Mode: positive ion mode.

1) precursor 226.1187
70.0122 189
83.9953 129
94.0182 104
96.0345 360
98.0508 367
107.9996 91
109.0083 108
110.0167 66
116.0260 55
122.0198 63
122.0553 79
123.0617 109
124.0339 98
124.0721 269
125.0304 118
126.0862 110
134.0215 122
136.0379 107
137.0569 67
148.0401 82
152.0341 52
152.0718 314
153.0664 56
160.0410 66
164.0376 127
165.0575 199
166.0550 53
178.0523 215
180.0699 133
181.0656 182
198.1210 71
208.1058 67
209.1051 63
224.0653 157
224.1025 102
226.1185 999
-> Tentative composition C10H16N3O3+. Some main peaks are unassigned, so the spectrum may be mixed. Retention 0.5 min.

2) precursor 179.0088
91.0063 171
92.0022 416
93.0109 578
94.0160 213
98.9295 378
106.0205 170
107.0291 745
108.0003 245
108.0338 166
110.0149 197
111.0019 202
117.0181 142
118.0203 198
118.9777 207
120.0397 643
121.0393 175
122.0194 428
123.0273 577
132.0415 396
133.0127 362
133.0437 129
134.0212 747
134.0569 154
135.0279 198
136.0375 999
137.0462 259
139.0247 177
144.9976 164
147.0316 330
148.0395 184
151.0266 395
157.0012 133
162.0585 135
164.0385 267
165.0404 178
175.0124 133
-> Likely inorganic or metal-containing ion. This scan alone may not settle the call. Confidence 0.78. Retention 0.4 min.

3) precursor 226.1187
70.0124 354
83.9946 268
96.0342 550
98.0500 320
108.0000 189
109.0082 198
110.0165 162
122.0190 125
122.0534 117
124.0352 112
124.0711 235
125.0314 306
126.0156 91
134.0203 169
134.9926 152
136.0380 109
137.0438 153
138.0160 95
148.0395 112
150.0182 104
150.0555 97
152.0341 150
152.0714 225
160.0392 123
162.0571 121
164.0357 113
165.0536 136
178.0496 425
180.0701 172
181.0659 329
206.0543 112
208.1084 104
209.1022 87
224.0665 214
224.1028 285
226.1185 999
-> Tentative composition C10H16N3O3+. Some main peaks are unassigned, so the spectrum may be mixed. Retention 0.5 min.

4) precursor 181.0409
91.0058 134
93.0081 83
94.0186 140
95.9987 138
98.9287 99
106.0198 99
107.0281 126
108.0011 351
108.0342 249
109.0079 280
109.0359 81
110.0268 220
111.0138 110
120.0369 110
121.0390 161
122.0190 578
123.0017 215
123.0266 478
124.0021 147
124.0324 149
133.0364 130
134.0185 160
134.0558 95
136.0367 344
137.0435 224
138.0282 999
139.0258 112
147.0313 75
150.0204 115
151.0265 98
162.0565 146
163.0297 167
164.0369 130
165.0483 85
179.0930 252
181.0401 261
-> Precursor loses H2O to 163.0297, CH4S to 133.0364. Retention 0.7 min.

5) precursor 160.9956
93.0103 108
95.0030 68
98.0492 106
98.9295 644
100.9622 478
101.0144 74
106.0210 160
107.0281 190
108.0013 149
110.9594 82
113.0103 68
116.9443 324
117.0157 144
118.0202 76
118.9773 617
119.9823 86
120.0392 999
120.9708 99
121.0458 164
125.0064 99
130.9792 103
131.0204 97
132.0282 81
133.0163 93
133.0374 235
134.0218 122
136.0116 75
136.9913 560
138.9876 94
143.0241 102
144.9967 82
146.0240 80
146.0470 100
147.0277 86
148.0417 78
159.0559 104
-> Likely inorganic or metal-containing ion. This scan alone may not settle the call. Confidence 0.66. Retention 0.4 min.

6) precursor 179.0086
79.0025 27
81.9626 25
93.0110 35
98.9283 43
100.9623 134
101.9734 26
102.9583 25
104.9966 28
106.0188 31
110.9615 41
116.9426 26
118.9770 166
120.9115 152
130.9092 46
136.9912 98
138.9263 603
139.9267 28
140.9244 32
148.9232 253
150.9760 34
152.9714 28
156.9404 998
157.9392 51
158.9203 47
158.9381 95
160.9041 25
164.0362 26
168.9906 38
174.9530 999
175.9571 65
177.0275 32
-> Likely inorganic or metal-containing ion. Confidence 0.80. Retention 0.2 min.

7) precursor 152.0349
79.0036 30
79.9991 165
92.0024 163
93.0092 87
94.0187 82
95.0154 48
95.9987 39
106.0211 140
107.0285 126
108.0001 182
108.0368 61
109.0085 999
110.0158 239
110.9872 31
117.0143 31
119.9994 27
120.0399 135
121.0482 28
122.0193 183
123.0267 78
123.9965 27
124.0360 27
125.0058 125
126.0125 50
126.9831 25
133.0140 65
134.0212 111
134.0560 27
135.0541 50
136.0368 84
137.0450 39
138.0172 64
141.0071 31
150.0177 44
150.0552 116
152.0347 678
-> Tentative composition C7H6NO3+. This spectrum alone may not be enough to confirm it. Some main peaks are unassigned, so the spectrum may be mixed. Retention 0.3 min.

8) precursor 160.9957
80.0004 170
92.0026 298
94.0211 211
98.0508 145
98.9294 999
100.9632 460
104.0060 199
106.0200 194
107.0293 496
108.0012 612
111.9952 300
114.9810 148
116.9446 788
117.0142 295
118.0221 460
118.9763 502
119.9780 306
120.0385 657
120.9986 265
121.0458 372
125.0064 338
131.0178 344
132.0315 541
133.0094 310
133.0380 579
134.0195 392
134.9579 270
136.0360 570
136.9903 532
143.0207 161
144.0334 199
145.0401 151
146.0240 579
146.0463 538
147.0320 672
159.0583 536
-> Likely inorganic or metal-containing ion. This scan alone may not settle the call. Confidence 0.67. Retention 0.4 min.

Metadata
Organism or sample type: Pseudomonas fluorescens
Mass spectrometer: impact HD
Sample: time: day 1; material: ground coffee culture extract; extract: 50% methanol in water
Dataset: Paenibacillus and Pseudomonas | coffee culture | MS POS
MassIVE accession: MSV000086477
